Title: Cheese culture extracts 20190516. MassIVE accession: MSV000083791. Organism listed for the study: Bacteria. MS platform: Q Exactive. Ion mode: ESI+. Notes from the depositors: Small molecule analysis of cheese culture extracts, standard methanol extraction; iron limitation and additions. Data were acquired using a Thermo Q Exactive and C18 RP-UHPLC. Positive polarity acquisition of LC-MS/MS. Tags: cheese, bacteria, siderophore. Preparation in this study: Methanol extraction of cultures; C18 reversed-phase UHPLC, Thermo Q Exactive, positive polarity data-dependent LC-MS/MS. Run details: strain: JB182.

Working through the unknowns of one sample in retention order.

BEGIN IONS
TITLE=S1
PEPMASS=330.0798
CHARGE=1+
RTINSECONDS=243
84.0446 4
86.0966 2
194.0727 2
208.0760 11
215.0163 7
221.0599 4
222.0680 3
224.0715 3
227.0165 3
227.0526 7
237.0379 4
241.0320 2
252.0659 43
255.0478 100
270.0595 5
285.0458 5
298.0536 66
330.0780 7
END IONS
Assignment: Ion formula probably C17H16NO4S+. Confidence 0.89.
Peaks:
84.0446 = C4H6NO+
208.0760 = C14H10NO+
215.0163 = C12H7O2S+
227.0526 = C14H11OS+
252.0659 = C15H10NO3+ loss of C2H6OS
255.0478 = C15H11O2S+ loss of C2H5NO2
270.0595 = C15H12NO2S+ loss of C2H4O2
298.0536 = C16H12NO3S+ loss of CH4O
330.0780 = C17H16NO4S+ (precursor)

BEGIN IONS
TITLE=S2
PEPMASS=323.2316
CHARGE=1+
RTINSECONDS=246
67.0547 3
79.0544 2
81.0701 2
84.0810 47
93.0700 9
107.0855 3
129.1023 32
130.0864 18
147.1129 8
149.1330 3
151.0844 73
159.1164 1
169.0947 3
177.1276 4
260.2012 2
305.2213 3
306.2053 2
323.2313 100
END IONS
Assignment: Tentatively Lys-C10:0, CCCCCCCCCC(=O)NC(CCCCN)C(=O)O (C16H32N2O3, [M+Na]+). Likely class: Carboxylic acids and derivatives. Another ion of the same compound would help confirm this. Confidence 0.56.
Peaks:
84.0810 = C5H10N+
93.0700 = C7H9+
107.0855 = C8H11+
129.1023 = C6H13N2O+
130.0864 = C6H12NO2+
147.1129 = C6H15N2O2+
151.0844 = C6H12N2NaO+
177.1276 = C12H17O+
323.2313 = C16H32N2NaO3+ (precursor)

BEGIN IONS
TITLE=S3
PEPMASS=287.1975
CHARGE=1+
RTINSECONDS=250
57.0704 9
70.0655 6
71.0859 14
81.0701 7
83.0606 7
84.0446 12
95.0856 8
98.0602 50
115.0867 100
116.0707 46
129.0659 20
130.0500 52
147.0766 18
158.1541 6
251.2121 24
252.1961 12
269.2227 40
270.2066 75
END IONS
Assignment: Likely formula C14H26N2O4 ([M+H]+, ion C14H27N2O4+). Likely class: Carboxylic acids and derivatives. Confidence 0.85.
Peaks:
57.0704 = C4H9+
70.0655 = C4H8N+
71.0859 = C5H11+
81.0701 = C6H9+
83.0606 = C4H7N2+
84.0446 = C4H6NO+
95.0856 = C7H11+
98.0602 = C5H8NO+
115.0867 = C5H11N2O+
116.0707 = C5H10NO2+
129.0659 = C5H9N2O2+
130.0500 = C5H8NO3+
147.0766 = C5H11N2O3+
158.1541 = C9H20NO+

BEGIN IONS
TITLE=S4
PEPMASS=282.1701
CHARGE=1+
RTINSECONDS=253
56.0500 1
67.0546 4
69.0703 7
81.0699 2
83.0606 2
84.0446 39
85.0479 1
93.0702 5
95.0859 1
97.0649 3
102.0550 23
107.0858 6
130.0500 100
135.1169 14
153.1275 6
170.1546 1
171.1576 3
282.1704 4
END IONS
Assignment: A weak lead: FA 10:1 amide of glutamic acid, C15H25NO5, [M+H-H2O]+. Confidence 0.53.
Peaks:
67.0546 = C5H7+
69.0703 = C5H9+
84.0446 = C4H6NO+
93.0702 = C7H9+
102.0550 = C4H8NO2+
107.0858 = C8H11+
130.0500 = C5H8NO3+
135.1169 = C10H15+
153.1275 = C10H17O+
282.1704 = C15H24NO4+ (precursor)

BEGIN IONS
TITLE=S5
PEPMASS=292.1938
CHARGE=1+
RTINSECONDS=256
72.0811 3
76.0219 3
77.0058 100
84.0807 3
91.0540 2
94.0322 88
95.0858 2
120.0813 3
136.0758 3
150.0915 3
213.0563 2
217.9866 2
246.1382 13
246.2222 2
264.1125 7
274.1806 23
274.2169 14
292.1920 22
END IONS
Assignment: Ranked ion formulas (unconfirmed): C14H30NO3S+ (58% of fragment height).

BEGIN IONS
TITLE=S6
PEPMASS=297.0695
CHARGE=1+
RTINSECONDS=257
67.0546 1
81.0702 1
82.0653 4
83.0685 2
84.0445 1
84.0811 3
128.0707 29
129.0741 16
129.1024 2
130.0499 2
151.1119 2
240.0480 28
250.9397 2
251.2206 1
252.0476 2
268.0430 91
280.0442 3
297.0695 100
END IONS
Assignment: Ranked ion formulas (unconfirmed): C16H13N2O2S+ (68% of fragment height); C10H14N2NaO7+ (72% of fragment height). The first would be C16H12N2O2S as [M+H]+. Under C16H13N2O2S+: assigned ions: 268.0430 C15H10NO2S+, 240.0480 C14H10NOS+.

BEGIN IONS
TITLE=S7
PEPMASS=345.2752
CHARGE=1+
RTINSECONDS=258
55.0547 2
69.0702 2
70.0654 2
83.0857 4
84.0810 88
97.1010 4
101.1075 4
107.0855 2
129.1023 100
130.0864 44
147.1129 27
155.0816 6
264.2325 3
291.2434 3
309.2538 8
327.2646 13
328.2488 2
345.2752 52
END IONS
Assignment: [M+H]+ of C18H36N2O4; probably 3-hydroxytridecanoyl ornithine, CCCCCCCCCCC(O)CC(=O)NC(CCCN)C(=O)O or a near isomer. Likely class: Carboxylic acids and derivatives. Confidence 0.87.
Ranked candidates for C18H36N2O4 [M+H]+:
3-hydroxylauroyl lysine, CCCCCCCCCC(O)CC(=O)NC(CCCCN)C(=O)O (in silico), p=0.11
3-hydroxytridecanoyl ornithine, CCCCCCCCCCC(O)CC(=O)NC(CCCN)C(=O)O, p=0.06
something else, p=0.83
Peaks:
83.0857 = C6H11+
84.0810 = C5H10N+
129.1023 = C6H13N2O+
130.0864 = C6H12NO2+
147.1129 = C6H15N2O2+
155.0816 = C7H11N2O2+
309.2538 = C18H33N2O2+ loss of 2 H2O
327.2646 = C18H35N2O3+ loss of H2O
345.2752 = C18H37N2O4+ (precursor)

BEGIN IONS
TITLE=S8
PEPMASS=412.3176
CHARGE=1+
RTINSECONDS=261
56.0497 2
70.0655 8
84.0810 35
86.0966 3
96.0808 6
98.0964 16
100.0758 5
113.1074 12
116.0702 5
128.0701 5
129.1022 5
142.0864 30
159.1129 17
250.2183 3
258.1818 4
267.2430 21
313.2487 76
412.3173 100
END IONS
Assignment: Ranked ion formulas (unconfirmed): C22H42N3O4+ (89% of fragment height). Fragments with one fitting formula: 159.1129 C7H15N2O2+, 142.0864 C7H12NO2+, 129.1022 C6H13N2O+, 116.0702 C5H10NO2+, 113.1074 C6H13N2+, 100.0758 C5H10NO+, 98.0964 C6H12N+, 96.0808 C6H10N+, 84.0810 C5H10N+, 70.0655 C4H8N+.

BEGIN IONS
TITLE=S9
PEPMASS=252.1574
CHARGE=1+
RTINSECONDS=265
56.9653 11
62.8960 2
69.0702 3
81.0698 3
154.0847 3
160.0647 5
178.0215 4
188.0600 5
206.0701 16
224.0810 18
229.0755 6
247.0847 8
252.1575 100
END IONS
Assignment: Composition C12H23NNaO3+; not identified further. Another ion of the same compound would help confirm this.

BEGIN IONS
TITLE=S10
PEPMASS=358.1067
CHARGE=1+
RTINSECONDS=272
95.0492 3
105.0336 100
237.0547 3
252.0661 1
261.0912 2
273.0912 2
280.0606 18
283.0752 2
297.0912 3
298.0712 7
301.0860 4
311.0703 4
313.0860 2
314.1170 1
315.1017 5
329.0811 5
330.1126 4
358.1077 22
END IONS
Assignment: Ion formula probably C22H16NO4+. Confidence 0.57.
Peaks:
105.0336 = C7H5O+
280.0606 = C16H10NO4+ loss of C6H6
311.0703 = C21H11O3+ loss of CH5NO
315.1017 = C21H15O3+ loss of HNCO
329.0811 = C21H13O4+ loss of CH3N
358.1077 = C22H16NO4+ (precursor)

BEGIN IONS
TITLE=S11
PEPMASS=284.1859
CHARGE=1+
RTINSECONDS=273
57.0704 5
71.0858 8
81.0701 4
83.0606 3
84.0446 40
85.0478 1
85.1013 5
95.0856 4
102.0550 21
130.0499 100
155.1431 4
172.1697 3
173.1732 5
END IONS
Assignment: [M+H-H2O]+ of C15H27NO5, probably Glu-C10:0, CCCCCCCCCC(=O)NC(CCC(=O)O)C(=O)O. Likely class: Carboxylic acids and derivatives. Confidence 0.90.
Ranked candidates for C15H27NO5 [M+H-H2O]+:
Glu-C10:0, CCCCCCCCCC(=O)NC(CCC(=O)O)C(=O)O, p=0.90
something else, p=0.10
Peaks:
57.0704 = C4H9+ (*CCCC)
71.0858 = C5H11+ (*CCCCC)
84.0446 = C4H6NO+
85.1013 = C6H13+ (*CCCCCC)
95.0856 = C7H11+
102.0550 = C4H8NO2+
130.0499 = C5H8NO3+
155.1431 = C10H19O+ (*C(=O)CCCCCCCCC)

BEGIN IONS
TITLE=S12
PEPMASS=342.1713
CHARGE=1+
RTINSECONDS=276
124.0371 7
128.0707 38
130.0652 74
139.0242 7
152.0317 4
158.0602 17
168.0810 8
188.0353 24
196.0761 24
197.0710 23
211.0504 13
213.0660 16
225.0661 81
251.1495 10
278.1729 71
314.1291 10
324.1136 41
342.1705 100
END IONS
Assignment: Ion formula probably C20H24NO4+.

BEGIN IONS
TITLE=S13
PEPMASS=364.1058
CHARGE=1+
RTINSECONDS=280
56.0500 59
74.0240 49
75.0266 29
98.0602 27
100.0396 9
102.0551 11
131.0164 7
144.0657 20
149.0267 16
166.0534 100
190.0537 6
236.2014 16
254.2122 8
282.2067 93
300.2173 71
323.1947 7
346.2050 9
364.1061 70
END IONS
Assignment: Likely formula C21H15N3O2 ([M+Na]+, ion C21H15N3NaO2+). Another ion of the same compound would help confirm this. Confidence 0.89.
Peaks:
56.0500 = C3H6N+
74.0240 = C2H4NO2+
98.0602 = C5H8NO+
100.0396 = C4H6NO2+
166.0534 = C11H6N2+•
364.1061 = C21H15N3NaO2+ (precursor)

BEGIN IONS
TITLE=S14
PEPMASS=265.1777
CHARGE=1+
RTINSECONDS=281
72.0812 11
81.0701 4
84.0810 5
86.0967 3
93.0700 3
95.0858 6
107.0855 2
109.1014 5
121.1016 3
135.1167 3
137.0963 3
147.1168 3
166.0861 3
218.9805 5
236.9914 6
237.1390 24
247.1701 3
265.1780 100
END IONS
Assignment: Fragments with one fitting formula: 109.1014 C8H13+, 95.0858 C7H11+, 86.0967 C5H12N+, 84.0810 C5H10N+, 81.0701 C6H9+, 72.0812 C4H10N+.

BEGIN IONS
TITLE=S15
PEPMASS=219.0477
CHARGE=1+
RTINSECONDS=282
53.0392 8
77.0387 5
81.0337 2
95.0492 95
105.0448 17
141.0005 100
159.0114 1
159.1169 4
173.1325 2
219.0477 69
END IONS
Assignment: [M+H]+ of C12H10O2S, probably Diphenylsulfone, O=S(=O)(c1ccccc1)c1ccccc1. Likely class: Benzene and substituted derivatives. Confidence 0.90.
Ranked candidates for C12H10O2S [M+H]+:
Diphenylsulfone, O=S(=O)(c1ccccc1)c1ccccc1, p=0.90
something else, p=0.10
Peaks:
53.0392 = C4H5+
77.0387 = C6H5+ phenyl
95.0492 = C6H7O+
141.0005 = C6H5O2S+ (*S(=O)(=O)c1ccccc1)
219.0477 = C12H11O2S+ (precursor)

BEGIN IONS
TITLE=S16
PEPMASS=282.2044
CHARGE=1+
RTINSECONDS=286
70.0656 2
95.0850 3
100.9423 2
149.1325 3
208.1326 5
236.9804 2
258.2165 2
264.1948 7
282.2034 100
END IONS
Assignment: Composition C14H29NNaO3+; not identified further. Another ion of the same compound would help confirm this.

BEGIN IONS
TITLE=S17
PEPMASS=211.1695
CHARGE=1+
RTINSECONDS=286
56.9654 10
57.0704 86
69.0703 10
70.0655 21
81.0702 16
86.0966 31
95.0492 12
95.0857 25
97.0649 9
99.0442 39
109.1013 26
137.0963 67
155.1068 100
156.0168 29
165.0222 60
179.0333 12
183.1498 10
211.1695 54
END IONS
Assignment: Precursor loses C4H8 to 155.1068. Fragments with one fitting formula: 155.1068 C9H15O2+, 137.0963 C9H13O+, 109.1013 C8H13+, 99.0442 C5H7O2+, 97.0649 C6H9O+, 95.0857 C7H11+, 95.0492 C6H7O+, 81.0702 C6H9+, 69.0703 C5H9+, 57.0704 C4H9+.

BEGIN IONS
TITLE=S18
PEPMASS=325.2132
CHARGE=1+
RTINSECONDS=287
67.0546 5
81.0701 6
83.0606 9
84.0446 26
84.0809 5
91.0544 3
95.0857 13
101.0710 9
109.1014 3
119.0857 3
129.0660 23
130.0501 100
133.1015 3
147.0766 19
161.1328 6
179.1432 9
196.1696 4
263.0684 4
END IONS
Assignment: Likely formula C17H28N2O4 ([M+H]+, ion C17H29N2O4+). Likely class: Carboxylic acids and derivatives. Confidence 0.86.
Peaks:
67.0546 = C5H7+
81.0701 = C6H9+
83.0606 = C4H7N2+
84.0446 = C4H6NO+
84.0809 = C5H10N+
95.0857 = C7H11+
101.0710 = C4H9N2O+
129.0660 = C5H9N2O2+
130.0501 = C5H8NO3+
147.0766 = C5H11N2O3+
161.1328 = C12H17+
179.1432 = C12H19O+
196.1696 = C12H22NO+

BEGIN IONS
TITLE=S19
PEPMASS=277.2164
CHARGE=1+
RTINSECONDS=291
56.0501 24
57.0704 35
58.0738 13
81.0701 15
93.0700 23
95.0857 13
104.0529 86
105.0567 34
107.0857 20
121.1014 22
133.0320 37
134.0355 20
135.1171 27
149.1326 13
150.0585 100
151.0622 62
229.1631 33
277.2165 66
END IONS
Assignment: Composition C18H29O2+; not identified further. Much of the strong signal is not assigned to this ion.

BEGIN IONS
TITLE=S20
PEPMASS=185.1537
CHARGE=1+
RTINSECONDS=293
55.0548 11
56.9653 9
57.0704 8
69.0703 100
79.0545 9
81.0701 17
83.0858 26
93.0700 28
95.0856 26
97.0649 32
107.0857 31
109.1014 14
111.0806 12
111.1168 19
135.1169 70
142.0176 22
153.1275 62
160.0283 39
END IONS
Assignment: Likely formula C11H20O2 ([M+H]+, ion C11H21O2+). Confidence 0.85.
Peaks:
55.0548 = C4H7+
57.0704 = C4H9+
69.0703 = C5H9+
79.0545 = C6H7+
81.0701 = C6H9+
83.0858 = C6H11+
93.0700 = C7H9+ loss of C4H12O2
95.0856 = C7H11+ loss of C4H10O2
97.0649 = C6H9O+ loss of C5H12O
107.0857 = C8H11+ loss of C3H10O2
109.1014 = C8H13+ loss of C3H8O2
111.0806 = C7H11O+ loss of C4H10O
111.1168 = C8H15+ loss of C3H6O2
135.1169 = C10H15+ loss of CH6O2
153.1275 = C10H17O+ loss of CH4O

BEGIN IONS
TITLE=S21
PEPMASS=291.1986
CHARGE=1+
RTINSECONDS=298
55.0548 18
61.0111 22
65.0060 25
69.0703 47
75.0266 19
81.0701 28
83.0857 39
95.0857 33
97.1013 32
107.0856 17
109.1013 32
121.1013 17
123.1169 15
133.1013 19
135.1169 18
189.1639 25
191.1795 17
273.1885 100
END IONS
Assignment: Ranked ion formulas (unconfirmed): C15H31O3S+ (100% of fragment height). The first would be C15H30O3S as [M+H]+. Under C15H31O3S+: peaks explained: 273.1885 C15H29O2S+, 191.1795 C14H23+, 189.1639 C14H21+, 135.1169 C10H15+, 133.1013 C10H13+, 123.1169 C9H15+, 121.1013 C9H13+, 109.1013 C8H13+, 107.0856 C8H11+, 97.1013 C7H13+, 95.0857 C7H11+, 83.0857 C6H11+, 81.0701 C6H9+, 75.0266 C3H7S+, 69.0703 C5H9+, 65.0060 CH5OS+, 61.0111 C2H5S+, 55.0548 C4H7+. Precursor loses H2O to 273.1885.

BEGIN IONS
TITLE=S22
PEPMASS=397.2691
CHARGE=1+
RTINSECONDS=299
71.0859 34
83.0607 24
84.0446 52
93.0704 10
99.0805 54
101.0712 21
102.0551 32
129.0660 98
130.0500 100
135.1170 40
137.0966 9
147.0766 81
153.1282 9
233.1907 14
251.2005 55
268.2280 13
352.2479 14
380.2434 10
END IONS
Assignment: Likely formula C21H36N2O5 ([M+H]+, ion C21H37N2O5+). Likely class: Carboxylic acids and derivatives. Confidence 0.77.
Peaks:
71.0859 = C5H11+
83.0607 = C4H7N2+
84.0446 = C4H6NO+
93.0704 = C7H9+
99.0805 = C6H11O+
101.0712 = C4H9N2O+
102.0551 = C4H8NO2+
129.0660 = C5H9N2O2+
130.0500 = C5H8NO3+
135.1170 = C10H15+
137.0966 = C9H13O+
147.0766 = C5H11N2O3+
153.1282 = C10H17O+
233.1907 = C16H25O+
251.2005 = C16H27O2+
268.2280 = C16H30NO2+
352.2479 = C20H34NO4+ loss of CH3NO
380.2434 = C21H34NO5+ loss of NH3

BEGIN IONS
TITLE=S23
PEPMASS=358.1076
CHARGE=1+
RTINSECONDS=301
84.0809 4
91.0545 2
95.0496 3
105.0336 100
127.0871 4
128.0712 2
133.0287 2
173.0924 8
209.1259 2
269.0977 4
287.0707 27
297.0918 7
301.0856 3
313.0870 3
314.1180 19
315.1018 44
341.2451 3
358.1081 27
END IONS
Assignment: Ranked ion formulas (unconfirmed): C22H16NO4+ (77% of fragment height). Under C22H16NO4+: fragments: 315.1018 C21H15O3+, 314.1180 C21H16NO2+, 297.0918 C21H13O2+, 287.0707 C19H11O3+, 105.0336 C7H5O+. Precursor loses HNCO to 315.1018, CO2 to 314.1180.

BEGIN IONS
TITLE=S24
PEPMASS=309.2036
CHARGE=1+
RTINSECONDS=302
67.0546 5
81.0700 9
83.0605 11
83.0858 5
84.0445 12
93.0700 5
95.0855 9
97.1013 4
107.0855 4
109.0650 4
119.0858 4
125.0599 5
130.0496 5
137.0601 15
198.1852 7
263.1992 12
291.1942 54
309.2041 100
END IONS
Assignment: Precursor loses H2O to 291.1942, CH2O2 to 263.1992. Fragments with one fitting formula: 109.0650 C7H9O+, 107.0855 C8H11+, 97.1013 C7H13+, 95.0855 C7H11+, 93.0700 C7H9+, 84.0445 C4H6NO+, 83.0858 C6H11+, 83.0605 C4H7N2+, 81.0700 C6H9+, 67.0546 C5H7+.

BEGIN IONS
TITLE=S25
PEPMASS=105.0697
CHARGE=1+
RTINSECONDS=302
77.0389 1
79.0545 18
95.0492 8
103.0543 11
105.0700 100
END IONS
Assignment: Composition C8H9+; not identified further.
